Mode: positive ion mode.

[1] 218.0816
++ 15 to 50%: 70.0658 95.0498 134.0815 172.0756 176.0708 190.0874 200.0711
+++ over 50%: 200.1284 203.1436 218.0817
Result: Best ion formula, uncertain: C12H12NO3+. Confidence 0.82. Elutes at 257 s.
Peak formulas, by exact mass: 70.0658 C4H8N+ | 95.0498 C6H7O+ | 172.0756 C11H10NO+ (CH2O2 lost) | 176.0708 C10H10NO2+ (C2H2O lost) | 190.0874 C11H12NO2+ (CO lost) | 200.0711 C12H10NO2+ (H2O lost) | 218.0817 C12H12NO3+ precursor

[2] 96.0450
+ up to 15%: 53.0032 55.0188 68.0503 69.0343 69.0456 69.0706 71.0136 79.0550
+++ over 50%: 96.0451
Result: Mass differences fit HCN to 69.0343, CO to 68.0503. No formula scored well. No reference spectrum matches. Elutes at 258 s.

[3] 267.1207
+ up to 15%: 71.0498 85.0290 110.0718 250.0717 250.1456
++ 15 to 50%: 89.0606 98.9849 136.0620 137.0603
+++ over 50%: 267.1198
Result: Fragments with one fitting formula: 136.0620 C5H6N5+, 110.0718 C5H8N3+, 89.0606 C4H9O2+, 85.0290 C4H5O2+, 71.0498 C4H7O+. No formula scored well. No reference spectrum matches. Elutes at 259 s.

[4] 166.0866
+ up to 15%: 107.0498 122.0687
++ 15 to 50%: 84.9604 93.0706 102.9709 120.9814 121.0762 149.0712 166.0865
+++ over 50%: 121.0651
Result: Likely formula C9H11NO2 ([M+H]+, ion C9H12NO2+). Elutes at 260 s.

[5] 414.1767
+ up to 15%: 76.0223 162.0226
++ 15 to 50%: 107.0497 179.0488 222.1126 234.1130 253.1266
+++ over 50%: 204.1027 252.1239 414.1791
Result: Likely formula C19H27NO9 ([M+H]+, ion C19H28NO9+). Confidence 0.78. Elutes at 260 s.
Peak formulas, by exact mass: 107.0497 C7H7O+ | 204.1027 C12H14NO2+ | 222.1126 C12H16NO3+ | 234.1130 C13H16NO3+ | 252.1239 C13H18NO4+ | 414.1791 C19H28NO9+ precursor

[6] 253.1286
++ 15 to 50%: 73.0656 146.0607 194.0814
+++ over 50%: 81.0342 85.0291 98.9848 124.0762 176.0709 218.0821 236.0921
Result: Likely formula C10H20O7 ([M+H]+, ion C10H21O7+). Some main peaks are unassigned, so the spectrum may be mixed. Elutes at 261 s.

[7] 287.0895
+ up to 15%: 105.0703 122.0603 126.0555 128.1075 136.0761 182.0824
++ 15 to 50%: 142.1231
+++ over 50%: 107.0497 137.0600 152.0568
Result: Fragments with one fitting formula: 142.1231 C8H16NO+, 136.0761 C8H10NO+, 128.1075 C7H14NO+, 126.0555 C6H8NO2+, 122.0603 C7H8NO+, 107.0497 C7H7O+, 105.0703 C8H9+. No formula scored well. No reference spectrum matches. Elutes at 262 s.

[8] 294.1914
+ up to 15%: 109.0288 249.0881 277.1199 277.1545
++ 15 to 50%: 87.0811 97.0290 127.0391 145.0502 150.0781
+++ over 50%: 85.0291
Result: Best ion formula, uncertain: C13H28NO6+. Confidence 0.67. Elutes at 262 s.
Peak formulas, by exact mass: 85.0291 C4H5O2+ | 87.0811 C5H11O+ | 97.0290 C5H5O2+ | 109.0288 C6H5O2+ | 127.0391 C6H7O3+ | 145.0502 C6H9O4+

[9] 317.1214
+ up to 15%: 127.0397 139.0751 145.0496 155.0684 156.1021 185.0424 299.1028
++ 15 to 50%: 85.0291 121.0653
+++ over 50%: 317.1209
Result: Best ion formula, uncertain: C12H22NaO8+. Another ion of the same compound would help confirm this. Confidence 0.72. Elutes at 263 s.
Peak formulas, by exact mass: 85.0291 C4H5O2+ | 121.0653 C8H9O+ | 127.0397 C6H7O3+ | 139.0751 C8H11O2+ | 145.0496 C6H9O4+ | 155.0684 C6H12NaO3+ | 185.0424 C6H10NaO5+ | 317.1209 C12H22NaO8+ precursor

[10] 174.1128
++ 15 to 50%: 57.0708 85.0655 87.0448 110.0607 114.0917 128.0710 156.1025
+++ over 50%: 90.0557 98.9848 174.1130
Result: Likely formula C8H15NO3 ([M+H]+, ion C8H16NO3+). Confidence 0.93. Elutes at 264 s.
Peak formulas, by exact mass: 57.0708 C4H9+ | 85.0655 C5H9O+ (C3H7NO2 lost) | 87.0448 C4H7O2+ (C4H9NO lost) | 90.0557 C3H8NO2+ (C5H8O lost) | 110.0607 C6H8NO+ (C2H8O2 lost) | 114.0917 C6H12NO+ (C2H4O2 lost) | 128.0710 C6H10NO2+ (C2H6O lost) | 156.1025 C8H14NO2+ (H2O lost) | 174.1130 C8H16NO3+ precursor

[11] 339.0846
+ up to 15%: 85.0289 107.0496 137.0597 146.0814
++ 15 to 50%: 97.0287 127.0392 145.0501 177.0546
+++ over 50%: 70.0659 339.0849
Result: Fragments with one fitting formula: 146.0814 C6H12NO3+, 145.0501 C6H9O4+, 127.0392 C6H7O3+, 107.0496 C7H7O+, 97.0287 C5H5O2+, 85.0289 C4H5O2+, 70.0659 C4H8N+. No formula scored well. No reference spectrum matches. Elutes at 265 s.

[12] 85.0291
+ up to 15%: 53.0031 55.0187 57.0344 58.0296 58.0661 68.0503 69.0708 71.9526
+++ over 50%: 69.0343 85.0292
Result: Best ion formula, uncertain: C4H5O2+. Elutes at 266 s.

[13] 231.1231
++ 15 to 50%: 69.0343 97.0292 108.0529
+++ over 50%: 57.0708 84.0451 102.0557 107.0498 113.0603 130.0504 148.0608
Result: The ion is C11H19O5+. Another ion of the same compound would help confirm this. Some main peaks are unassigned, so the spectrum may be mixed. Elutes at 266 s.

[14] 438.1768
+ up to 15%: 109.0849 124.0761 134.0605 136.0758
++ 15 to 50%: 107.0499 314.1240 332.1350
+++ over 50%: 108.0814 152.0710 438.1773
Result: Best ion formula, uncertain: C21H28NO9+. Confidence 0.83. Elutes at 268 s.
Peak formulas, by exact mass: 107.0499 C7H7O+ | 108.0814 C7H10N+ | 124.0761 C7H10NO+ | 134.0605 C8H8NO+ | 136.0758 C8H10NO+ | 152.0710 C8H10NO2+ | 314.1240 C14H20NO7+ | 332.1350 C14H22NO8+ | 438.1773 C21H28NO9+ precursor

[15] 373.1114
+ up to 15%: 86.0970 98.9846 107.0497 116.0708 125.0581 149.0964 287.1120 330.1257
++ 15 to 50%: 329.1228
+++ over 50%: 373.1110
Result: Mass differences fit CO2 to 329.1228, C3H2O3 to 287.1120. Fragments with one fitting formula: 149.0964 C10H13O+, 116.0708 C5H10NO2+, 107.0497 C7H7O+, 86.0970 C5H12N+. No formula scored well. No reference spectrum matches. Elutes at 268 s.

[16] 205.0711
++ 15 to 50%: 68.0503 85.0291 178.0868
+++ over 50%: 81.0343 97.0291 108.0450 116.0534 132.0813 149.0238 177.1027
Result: Fragments with one fitting formula: 108.0450 C6H6NO+, 97.0291 C5H5O2+, 85.0291 C4H5O2+, 81.0343 C5H5O+. No formula scored well. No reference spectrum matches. Elutes at 269 s.

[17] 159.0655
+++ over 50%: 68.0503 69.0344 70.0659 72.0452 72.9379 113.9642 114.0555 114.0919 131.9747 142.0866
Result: Fragments with one fitting formula: 114.0555 C5H8NO2+, 68.0503 C4H6N+. No formula scored well. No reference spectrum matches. Elutes at 270 s.

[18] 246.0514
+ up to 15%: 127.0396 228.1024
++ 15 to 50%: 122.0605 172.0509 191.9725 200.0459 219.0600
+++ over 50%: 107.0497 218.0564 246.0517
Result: Likely formula C11H7N3O4 ([M+H]+, ion C11H8N3O4+). Elutes at 272 s.

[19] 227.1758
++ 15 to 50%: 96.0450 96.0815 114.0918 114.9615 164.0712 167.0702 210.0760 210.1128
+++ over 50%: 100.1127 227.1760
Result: Best ion formula, uncertain: C12H23N2O2+. Confidence 0.84. Elutes at 273 s.
Peak formulas, by exact mass: 96.0450 C5H6NO+ | 96.0815 C6H10N+ | 100.1127 C6H14N+ | 114.0918 C6H12NO+ | 227.1760 C12H23N2O2+ precursor

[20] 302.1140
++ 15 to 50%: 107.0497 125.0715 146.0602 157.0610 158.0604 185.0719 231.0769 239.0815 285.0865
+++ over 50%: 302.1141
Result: The ion is C15H16N3O4+. Confidence 0.99. Elutes at 273 s.
Peak formulas, by exact mass: 107.0497 C7H7O+ | 125.0715 C6H9N2O+ | 146.0602 C9H8NO+ | 157.0610 C6H9N2O3+ | 158.0604 C10H8NO+ | 185.0719 C11H9N2O+ | 231.0769 C12H11N2O3+ (C3H5NO lost) | 302.1141 C15H16N3O4+ precursor

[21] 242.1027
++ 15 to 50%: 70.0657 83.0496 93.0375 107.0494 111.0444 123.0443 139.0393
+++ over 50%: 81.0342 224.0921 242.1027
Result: Likely formula C11H15NO5 ([M+H]+, ion C11H16NO5+). Confidence 0.76. Elutes at 276 s.
Peak formulas, by exact mass: 70.0657 C4H8N+ | 81.0342 C5H5O+ | 83.0496 C5H7O+ | 107.0494 C7H7O+ | 111.0444 C6H7O2+ | 123.0443 C7H7O2+ | 139.0393 C7H7O3+ | 224.0921 C11H14NO4+ (H2O lost) | 242.1027 C11H16NO5+ precursor

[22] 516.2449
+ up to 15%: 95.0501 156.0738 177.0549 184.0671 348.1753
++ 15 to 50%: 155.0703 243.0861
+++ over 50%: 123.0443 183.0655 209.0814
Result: Best ion formula, uncertain: C24H38NO11+. Confidence 0.51. Elutes at 277 s.
Peak formulas, by exact mass: 95.0501 C6H7O+ | 123.0443 C7H7O2+ | 155.0703 C8H11O3+ | 177.0549 C10H9O3+ | 183.0655 C9H11O4+ | 209.0814 C11H13O4+

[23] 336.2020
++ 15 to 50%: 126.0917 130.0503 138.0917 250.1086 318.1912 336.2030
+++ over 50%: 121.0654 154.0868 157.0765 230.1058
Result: Fragments with one fitting formula: 157.0765 C10H9N2+, 130.0503 C5H8NO3+, 126.0917 C7H12NO+, 121.0654 C8H9O+. No formula scored well. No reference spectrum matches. Elutes at 278 s.

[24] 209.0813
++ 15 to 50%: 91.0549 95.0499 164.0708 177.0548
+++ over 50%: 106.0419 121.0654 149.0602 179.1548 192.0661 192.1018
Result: Likely formula C11H12O4 ([M+H]+, ion C11H13O4+). Confidence 0.70. Elutes at 278 s.
Peak formulas, by exact mass: 91.0549 C7H7+ | 95.0499 C6H7O+ | 106.0419 C7H6O+• | 121.0654 C8H9O+ (C3H4O3 lost) | 149.0602 C9H9O2+ (C2H4O2 lost) | 177.0548 C10H9O3+ (CH4O lost)

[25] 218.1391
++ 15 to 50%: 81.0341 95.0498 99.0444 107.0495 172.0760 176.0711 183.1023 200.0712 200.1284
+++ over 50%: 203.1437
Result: Best ion formula, uncertain: C10H20NO4+. Elutes at 279 s.

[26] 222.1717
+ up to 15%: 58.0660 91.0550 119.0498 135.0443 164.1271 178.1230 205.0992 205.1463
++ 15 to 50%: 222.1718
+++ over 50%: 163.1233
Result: Best ion formula, uncertain: C11H20N5+. This spectrum alone may not be enough to confirm it. Confidence 0.84. Elutes at 280 s.
Peak formulas, by exact mass: 58.0660 C3H8N+ | 91.0550 C7H7+ | 163.1233 C10H15N2+ (CH5N3 lost) | 205.1463 C11H17N4+ (NH3 lost) | 222.1718 C11H20N5+ precursor

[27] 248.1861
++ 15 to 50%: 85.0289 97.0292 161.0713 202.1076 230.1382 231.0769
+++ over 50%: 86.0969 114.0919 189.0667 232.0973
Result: Best ion formula, uncertain: C12H26NO4+. Some main peaks are unassigned, so the spectrum may be mixed. Elutes at 280 s.

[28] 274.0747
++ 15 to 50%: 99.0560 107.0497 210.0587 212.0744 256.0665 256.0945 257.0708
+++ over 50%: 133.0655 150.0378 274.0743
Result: Best ion formula, uncertain: C11H16NO5S+. Confidence 0.65. Elutes at 280 s.
Peak formulas, by exact mass: 107.0497 C7H7O+ | 133.0655 C9H9O+ | 150.0378 C8H8NS+ | 210.0587 C10H12NO2S+ (CH2O2 + H2O lost) | 212.0744 C10H14NO2S+ (CH2O3 lost) | 274.0743 C11H16NO5S+ precursor

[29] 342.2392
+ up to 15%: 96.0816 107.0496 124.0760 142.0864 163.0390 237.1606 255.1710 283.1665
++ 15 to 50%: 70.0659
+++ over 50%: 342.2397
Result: Mass differences fit C3H9N to 283.1665. Fragments with one fitting formula: 124.0760 C7H10NO+, 107.0496 C7H7O+, 96.0816 C6H10N+. No formula scored well. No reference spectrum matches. Elutes at 281 s.

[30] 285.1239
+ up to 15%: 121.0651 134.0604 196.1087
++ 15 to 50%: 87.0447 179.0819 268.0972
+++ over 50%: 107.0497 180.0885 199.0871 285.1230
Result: Mass differences fit NH3 to 268.0972. Fragments with one fitting formula: 134.0604 C8H8NO+, 121.0651 C8H9O+, 107.0497 C7H7O+, 87.0447 C4H7O2+. No formula scored well. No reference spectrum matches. Elutes at 281 s.

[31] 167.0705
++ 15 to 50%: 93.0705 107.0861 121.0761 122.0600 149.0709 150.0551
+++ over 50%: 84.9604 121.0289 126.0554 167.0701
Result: Likely formula C9H10O3 ([M+H]+, ion C9H11O3+). Elutes at 282 s.

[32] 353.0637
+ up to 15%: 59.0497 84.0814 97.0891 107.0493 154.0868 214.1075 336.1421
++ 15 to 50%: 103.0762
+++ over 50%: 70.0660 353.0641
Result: Fragments with one fitting formula: 154.0868 C8H12NO2+, 107.0493 C7H7O+, 103.0762 C5H11O2+, 84.0814 C5H10N+, 59.0497 C3H7O+. No formula scored well. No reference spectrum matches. Elutes at 282 s.

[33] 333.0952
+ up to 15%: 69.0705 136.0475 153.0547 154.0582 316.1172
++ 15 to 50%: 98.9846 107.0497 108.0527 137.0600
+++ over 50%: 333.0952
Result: Likely formula C12H22O8 ([M+K]+, ion C12H22KO8+). Another ion of the same compound would help confirm this. Confidence 0.85. Elutes at 283 s.
Peak formulas, by exact mass: 69.0705 C5H9+ | 98.9846 C2H4KO2+ | 107.0497 C7H7O+ | 137.0600 C8H9O2+ | 153.0547 C8H9O3+ | 333.0952 C12H22KO8+ precursor

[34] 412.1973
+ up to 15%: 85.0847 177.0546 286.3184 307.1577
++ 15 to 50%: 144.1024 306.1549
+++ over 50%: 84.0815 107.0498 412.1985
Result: Likely formula C20H29NO8 ([M+H]+, ion C20H30NO8+). Confidence 0.81. Elutes at 284 s.
Peak formulas, by exact mass: 84.0815 C5H10N+ | 107.0498 C7H7O+ | 144.1024 C7H14NO2+ | 412.1985 C20H30NO8+ precursor

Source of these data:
Species: Cyrtopodium glutiniferum
Mass spectrometer: Q Exactive Plus
Preparation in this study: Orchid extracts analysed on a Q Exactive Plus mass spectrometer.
Study: Cyrtopodium glutiniferum Atlantic Forest
Accession: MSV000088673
